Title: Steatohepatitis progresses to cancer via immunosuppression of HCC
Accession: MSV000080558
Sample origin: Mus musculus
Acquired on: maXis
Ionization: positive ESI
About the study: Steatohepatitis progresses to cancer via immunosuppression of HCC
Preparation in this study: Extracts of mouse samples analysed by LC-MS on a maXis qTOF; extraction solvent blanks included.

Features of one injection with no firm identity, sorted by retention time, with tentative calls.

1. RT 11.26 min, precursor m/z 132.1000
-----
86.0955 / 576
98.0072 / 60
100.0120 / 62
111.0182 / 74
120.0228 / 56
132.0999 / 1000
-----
Likely formula C6H13NO2 ([M+H]+, ion C6H14NO2+). Confidence 0.76.
Possible structures for C6H13NO2 [M+H]+ (probability): Isoleucine, CCC(C)C(N)C(=O)O 30%; Leucine, CC(C)CC(N)C(=O)O 3%; none of these 67%
Fragment ions: m/z 132.0999 C6H14NO2+ (precursor); m/z 86.0955 C5H12N+ (CH2O2 lost)

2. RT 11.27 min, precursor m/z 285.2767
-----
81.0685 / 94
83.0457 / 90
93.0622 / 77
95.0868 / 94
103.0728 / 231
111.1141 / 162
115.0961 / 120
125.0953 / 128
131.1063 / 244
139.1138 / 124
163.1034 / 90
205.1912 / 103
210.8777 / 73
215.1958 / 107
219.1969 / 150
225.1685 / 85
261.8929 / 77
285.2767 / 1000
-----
Tentative composition C18H37O2+.

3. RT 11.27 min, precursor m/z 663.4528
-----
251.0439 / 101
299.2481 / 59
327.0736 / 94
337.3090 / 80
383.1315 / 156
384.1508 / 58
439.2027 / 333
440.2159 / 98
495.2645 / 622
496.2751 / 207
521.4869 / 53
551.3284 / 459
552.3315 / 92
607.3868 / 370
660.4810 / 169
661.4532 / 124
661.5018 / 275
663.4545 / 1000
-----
Mass differences fit C4H8 to 607.3868. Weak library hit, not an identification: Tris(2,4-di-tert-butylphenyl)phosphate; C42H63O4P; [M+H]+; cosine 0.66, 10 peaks.

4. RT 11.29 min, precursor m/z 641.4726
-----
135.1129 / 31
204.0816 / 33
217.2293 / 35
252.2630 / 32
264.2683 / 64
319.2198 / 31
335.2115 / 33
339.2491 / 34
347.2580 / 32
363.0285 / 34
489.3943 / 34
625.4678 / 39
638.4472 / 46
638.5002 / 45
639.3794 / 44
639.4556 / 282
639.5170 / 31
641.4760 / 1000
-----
Tentative composition C40H65O6+. This scan alone may not settle the call.

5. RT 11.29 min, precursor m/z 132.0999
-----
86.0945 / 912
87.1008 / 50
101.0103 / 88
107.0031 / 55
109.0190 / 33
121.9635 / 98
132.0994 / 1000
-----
[M+H]+ of C6H13NO2; a weak lead is Leucine, CC(C)CC(N)C(=O)O or something close to it. Likely class: Carboxylic acids and derivatives. This scan alone may not settle the call. Confidence 0.55.
Possible structures for C6H13NO2 [M+H]+ (probability): Leucine, CC(C)CC(N)C(=O)O 55%; Isoleucine, CCC(C)C(N)C(=O)O 5%; none of these 40%
Fragment ions: m/z 132.0994 C6H14NO2+ (precursor); m/z 86.0945 C5H12N+ (CH2O2 lost)

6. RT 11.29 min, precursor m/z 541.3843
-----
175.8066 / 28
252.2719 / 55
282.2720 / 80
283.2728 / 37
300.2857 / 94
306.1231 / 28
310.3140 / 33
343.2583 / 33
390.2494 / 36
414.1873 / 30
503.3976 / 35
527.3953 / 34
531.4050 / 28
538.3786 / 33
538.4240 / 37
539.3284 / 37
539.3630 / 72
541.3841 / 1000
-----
Tentative composition C32H54NaO5+. Another ion of the same compound would help confirm this.

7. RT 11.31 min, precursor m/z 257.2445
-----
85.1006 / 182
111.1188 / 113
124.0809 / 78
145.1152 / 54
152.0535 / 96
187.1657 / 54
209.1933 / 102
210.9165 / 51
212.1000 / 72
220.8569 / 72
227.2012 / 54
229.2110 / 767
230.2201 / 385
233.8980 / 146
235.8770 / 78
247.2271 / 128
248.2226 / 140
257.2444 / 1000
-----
Tentative composition C16H33O2+.

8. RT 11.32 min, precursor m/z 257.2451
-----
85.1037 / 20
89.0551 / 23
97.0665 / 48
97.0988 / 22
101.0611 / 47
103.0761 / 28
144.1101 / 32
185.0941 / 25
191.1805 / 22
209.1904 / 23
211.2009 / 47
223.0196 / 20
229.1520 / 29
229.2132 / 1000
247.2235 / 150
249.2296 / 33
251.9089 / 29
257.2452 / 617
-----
[M+H]+ of C16H32O2; a weak lead is Ethyl myristate, CCCCCCCCCCCCCC(=O)OCC or something close to it. Likely class: Fatty Acyls. This scan alone may not settle the call. Confidence 0.65.
Possible structures for C16H32O2 [M+H]+ (probability): Ethyl myristate, CCCCCCCCCCCCCC(=O)OCC 65%; none of these 35%
Fragment ions: m/z 257.2452 C16H33O2+ (precursor); m/z 229.2132 C14H29O2+ (C2H4 lost)

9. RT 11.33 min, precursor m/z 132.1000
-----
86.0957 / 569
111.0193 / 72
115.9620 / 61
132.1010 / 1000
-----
[M+H]+ of C6H13NO2; a weak lead is Leucine, CC(C)CC(N)C(=O)O or something close to it. Likely class: Carboxylic acids and derivatives. Confidence 0.55.
Possible structures for C6H13NO2 [M+H]+ (probability): Leucine, CC(C)CC(N)C(=O)O 55%; Isoleucine, CCC(C)C(N)C(=O)O 6%; none of these 39%
Fragment ions: m/z 132.1010 C6H14NO2+ (precursor); m/z 86.0957 C5H12N+ (CH2O2 lost)

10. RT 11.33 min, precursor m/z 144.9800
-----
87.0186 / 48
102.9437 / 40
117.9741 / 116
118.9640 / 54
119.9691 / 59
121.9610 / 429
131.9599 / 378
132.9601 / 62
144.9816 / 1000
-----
Reads as inorganic or metal-containing ion. Confidence 0.80.

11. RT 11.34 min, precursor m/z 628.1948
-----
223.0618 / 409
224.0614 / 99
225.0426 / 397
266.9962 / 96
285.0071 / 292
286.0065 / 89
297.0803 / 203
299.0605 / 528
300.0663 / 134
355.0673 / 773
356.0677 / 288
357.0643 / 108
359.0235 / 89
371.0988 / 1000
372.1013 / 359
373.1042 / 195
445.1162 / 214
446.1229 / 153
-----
Reads as siloxane background ion. Confidence 0.95.

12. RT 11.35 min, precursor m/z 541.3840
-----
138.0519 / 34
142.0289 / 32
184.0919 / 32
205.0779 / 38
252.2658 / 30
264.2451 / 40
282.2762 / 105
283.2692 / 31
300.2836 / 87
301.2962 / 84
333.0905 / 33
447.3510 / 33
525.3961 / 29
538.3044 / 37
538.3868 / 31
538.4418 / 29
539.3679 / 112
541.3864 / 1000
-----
Tentative composition C32H54NaO5+. Another ion of the same compound would help confirm this.

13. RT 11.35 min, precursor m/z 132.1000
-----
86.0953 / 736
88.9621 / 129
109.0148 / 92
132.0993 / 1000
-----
Likely formula C6H13NO2 ([M+H]+, ion C6H14NO2+). Confidence 0.80.
Possible structures for C6H13NO2 [M+H]+ (probability): Isoleucine, CCC(C)C(N)C(=O)O 30%; Leucine, CC(C)CC(N)C(=O)O 4%; none of these 66%
Fragment ions: m/z 132.0993 C6H14NO2+ (precursor); m/z 86.0953 C5H12N+ (CH2O2 lost)

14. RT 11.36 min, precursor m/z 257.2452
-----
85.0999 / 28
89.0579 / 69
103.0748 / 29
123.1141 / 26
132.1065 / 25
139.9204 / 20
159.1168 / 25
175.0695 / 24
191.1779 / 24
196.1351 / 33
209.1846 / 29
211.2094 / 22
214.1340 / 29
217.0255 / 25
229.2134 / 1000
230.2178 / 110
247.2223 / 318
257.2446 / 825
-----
[M+H]+ of C16H32O2; a weak lead is Ethyl myristate, CCCCCCCCCCCCCC(=O)OCC or something close to it. Likely class: Fatty Acyls. Confidence 0.68.
Possible structures for C16H32O2 [M+H]+ (probability): Ethyl myristate, CCCCCCCCCCCCCC(=O)OCC 68%; none of these 32%
Fragment ions: m/z 257.2446 C16H33O2+ (precursor); m/z 229.2134 C14H29O2+ (C2H4 lost)

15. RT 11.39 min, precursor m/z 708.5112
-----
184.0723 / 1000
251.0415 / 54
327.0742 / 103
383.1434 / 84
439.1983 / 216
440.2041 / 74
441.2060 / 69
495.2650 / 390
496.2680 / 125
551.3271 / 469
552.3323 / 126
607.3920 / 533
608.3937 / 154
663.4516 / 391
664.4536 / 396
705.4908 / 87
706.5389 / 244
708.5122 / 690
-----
Tentative composition C37H75NO9P+. This scan alone may not settle the call. Confidence 0.70.
Possible structures for C37H75NO9P [M]+ (probability): CCCCCCCCCCCCCCCC(=O)OCC(COP(=O)(O)OCC[N+](C)(C)C)OC(=O)CCCCCCCCCCCOC 13%; none of these 87%
Fragment ions: m/z 708.5122 C37H75NO9P+ (precursor); m/z 664.4536 C34H67NO9P+ (C3H8 lost); m/z 663.4516 C35H68O9P+ (C2H7N lost); m/z 607.3920 C31H60O9P+; m/z 551.3271 C27H52O9P+; m/z 495.2650 C23H44O9P+
